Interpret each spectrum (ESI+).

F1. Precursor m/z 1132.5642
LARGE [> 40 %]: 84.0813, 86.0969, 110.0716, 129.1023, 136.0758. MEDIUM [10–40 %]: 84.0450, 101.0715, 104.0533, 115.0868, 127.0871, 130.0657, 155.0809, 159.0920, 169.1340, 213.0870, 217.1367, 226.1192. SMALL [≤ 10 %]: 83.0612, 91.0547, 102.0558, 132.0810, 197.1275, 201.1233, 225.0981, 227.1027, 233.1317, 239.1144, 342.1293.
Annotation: Fragments with one fitting formula: 169.1340 C9H17N2O+, 159.0920 C10H11N2+, 136.0758 C8H10NO+, 132.0810 C9H10N+, 130.0657 C9H8N+, 129.1023 C6H13N2O+, 127.0871 C6H11N2O+, 115.0868 C5H11N2O+, 110.0716 C5H8N3+, 101.0715 C4H9N2O+, 91.0547 C7H7+, 86.0969 C5H12N+, 84.0813 C5H10N+, 84.0450 C4H6NO+. No formula scored well. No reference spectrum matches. Retention time: 6.5 min.

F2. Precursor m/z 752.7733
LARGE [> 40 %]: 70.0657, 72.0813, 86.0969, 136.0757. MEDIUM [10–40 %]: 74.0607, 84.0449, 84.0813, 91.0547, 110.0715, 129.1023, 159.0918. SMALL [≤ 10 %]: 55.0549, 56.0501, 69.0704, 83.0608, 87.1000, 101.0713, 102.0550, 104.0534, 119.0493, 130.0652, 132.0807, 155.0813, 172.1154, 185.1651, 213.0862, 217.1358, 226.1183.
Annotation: Fragments with one fitting formula: 159.0918 C10H11N2+, 155.0813 C7H11N2O2+, 136.0757 C8H10NO+, 132.0807 C9H10N+, 130.0652 C9H8N+, 129.1023 C6H13N2O+, 110.0715 C5H8N3+, 102.0550 C4H8NO2+, 101.0713 C4H9N2O+, 91.0547 C7H7+, 86.0969 C5H12N+, 84.0813 C5H10N+, 84.0449 C4H6NO+, 74.0607 C3H8NO+, 72.0813 C4H10N+, 70.0657 C4H8N+. No formula scored well. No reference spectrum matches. Retention time: 6.6 min.

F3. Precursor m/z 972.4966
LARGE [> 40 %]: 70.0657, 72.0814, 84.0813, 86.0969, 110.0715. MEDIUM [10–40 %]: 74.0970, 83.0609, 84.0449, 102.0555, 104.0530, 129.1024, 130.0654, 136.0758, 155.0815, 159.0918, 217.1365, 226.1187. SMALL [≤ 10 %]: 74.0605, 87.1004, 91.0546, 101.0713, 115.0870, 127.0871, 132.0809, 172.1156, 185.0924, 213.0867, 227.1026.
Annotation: Fragments with one fitting formula: 159.0918 C10H11N2+, 155.0815 C7H11N2O2+, 136.0758 C8H10NO+, 132.0809 C9H10N+, 130.0654 C9H8N+, 129.1024 C6H13N2O+, 127.0871 C6H11N2O+, 115.0870 C5H11N2O+, 110.0715 C5H8N3+, 102.0555 C4H8NO2+, 101.0713 C4H9N2O+, 91.0546 C7H7+, 86.0969 C5H12N+, 84.0813 C5H10N+, 84.0449 C4H6NO+, 83.0609 C4H7N2+, 74.0970 C4H12N+, 74.0605 C3H8NO+, 72.0814 C4H10N+, 70.0657 C4H8N+. No formula scored well. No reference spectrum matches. Retention time: 6.9 min.

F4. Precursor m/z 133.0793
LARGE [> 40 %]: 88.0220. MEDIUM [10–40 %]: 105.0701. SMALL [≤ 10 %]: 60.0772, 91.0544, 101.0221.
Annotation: [M+H]+ of C5H12N2S; best candidate, uncertain: Tetramethylthiourea, CN(C)C(=S)N(C)C. Estimated probability 0.54. Retention time: 7.0 min.
Chance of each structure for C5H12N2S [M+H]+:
  Tetramethylthiourea, CN(C)C(=S)N(C)C (54%)
  not listed (46%)
Annotated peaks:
  88.0220 = C3H6NS+

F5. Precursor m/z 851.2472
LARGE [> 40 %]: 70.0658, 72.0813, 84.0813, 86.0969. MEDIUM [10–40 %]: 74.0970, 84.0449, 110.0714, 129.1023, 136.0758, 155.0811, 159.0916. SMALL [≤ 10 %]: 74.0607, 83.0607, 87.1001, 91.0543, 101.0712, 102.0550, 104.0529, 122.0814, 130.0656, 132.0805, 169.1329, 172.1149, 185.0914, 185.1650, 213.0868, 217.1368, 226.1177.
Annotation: Fragments with one fitting formula: 159.0916 C10H11N2+, 136.0758 C8H10NO+, 132.0805 C9H10N+, 130.0656 C9H8N+, 129.1023 C6H13N2O+, 122.0814 C4H12NO3+, 110.0714 C5H8N3+, 102.0550 C4H8NO2+, 101.0712 C4H9N2O+, 86.0969 C5H12N+, 84.0813 C5H10N+, 84.0449 C4H6NO+, 83.0607 C4H7N2+, 74.0970 C4H12N+, 72.0813 C4H10N+, 70.0658 C4H8N+. No formula scored well. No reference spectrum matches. Retention time: 7.0 min.

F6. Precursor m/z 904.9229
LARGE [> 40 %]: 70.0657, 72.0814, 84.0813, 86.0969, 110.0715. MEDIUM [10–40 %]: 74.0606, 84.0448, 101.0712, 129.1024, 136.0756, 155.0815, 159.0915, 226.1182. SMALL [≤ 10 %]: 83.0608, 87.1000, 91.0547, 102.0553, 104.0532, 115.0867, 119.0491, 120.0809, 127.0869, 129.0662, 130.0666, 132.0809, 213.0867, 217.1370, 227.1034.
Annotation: Fragments with one fitting formula: 159.0915 C10H11N2+, 155.0815 C7H11N2O2+, 136.0756 C8H10NO+, 132.0809 C9H10N+, 129.1024 C6H13N2O+, 129.0662 C5H9N2O2+, 120.0809 C8H10N+, 115.0867 C5H11N2O+, 110.0715 C5H8N3+, 102.0553 C4H8NO2+, 101.0712 C4H9N2O+, 91.0547 C7H7+, 86.0969 C5H12N+, 84.0813 C5H10N+, 84.0448 C4H6NO+, 83.0608 C4H7N2+, 74.0606 C3H8NO+, 72.0814 C4H10N+, 70.0657 C4H8N+. No formula scored well. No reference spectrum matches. Retention time: 7.1 min.

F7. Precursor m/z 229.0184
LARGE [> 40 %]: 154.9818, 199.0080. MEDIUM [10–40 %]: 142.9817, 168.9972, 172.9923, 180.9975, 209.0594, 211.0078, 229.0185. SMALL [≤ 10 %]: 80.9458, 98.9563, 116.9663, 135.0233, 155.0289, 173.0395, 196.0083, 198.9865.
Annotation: Neutral losses: H2O to 211.0078, CH2O to 199.0080, C2H4O2 to 168.9972. No formula scored well. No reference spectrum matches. Retention time: 7.1 min.

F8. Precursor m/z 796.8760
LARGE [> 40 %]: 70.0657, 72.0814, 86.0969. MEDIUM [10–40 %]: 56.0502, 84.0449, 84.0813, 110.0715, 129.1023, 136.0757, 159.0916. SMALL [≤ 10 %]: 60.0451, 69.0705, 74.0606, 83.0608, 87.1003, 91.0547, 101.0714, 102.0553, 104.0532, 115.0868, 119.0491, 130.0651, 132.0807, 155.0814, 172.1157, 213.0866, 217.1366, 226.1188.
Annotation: Fragments with one fitting formula: 159.0916 C10H11N2+, 155.0814 C7H11N2O2+, 136.0757 C8H10NO+, 132.0807 C9H10N+, 130.0651 C9H8N+, 129.1023 C6H13N2O+, 110.0715 C5H8N3+, 102.0553 C4H8NO2+, 101.0714 C4H9N2O+, 91.0547 C7H7+, 86.0969 C5H12N+, 84.0813 C5H10N+, 84.0449 C4H6NO+, 74.0606 C3H8NO+, 72.0814 C4H10N+, 70.0657 C4H8N+. No formula scored well. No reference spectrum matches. Retention time: 7.2 min.

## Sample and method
Species: Synechococcus elongatus
Instrument: Q Exactive HF
Preparation in this study: Cells extracted with 20% or 80% methanol; LC-MS/MS on a Q Exactive HF.
Genotype: cutA deletion
Extract: 20% methanol
Strain: PCC 7942
Study: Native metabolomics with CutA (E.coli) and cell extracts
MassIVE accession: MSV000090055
